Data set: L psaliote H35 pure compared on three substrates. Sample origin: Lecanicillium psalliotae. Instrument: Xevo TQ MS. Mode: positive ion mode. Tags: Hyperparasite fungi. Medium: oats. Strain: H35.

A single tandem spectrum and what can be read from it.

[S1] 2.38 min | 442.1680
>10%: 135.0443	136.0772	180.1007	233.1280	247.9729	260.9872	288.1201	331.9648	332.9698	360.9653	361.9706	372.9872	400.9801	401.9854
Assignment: Formula: undetermined. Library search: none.
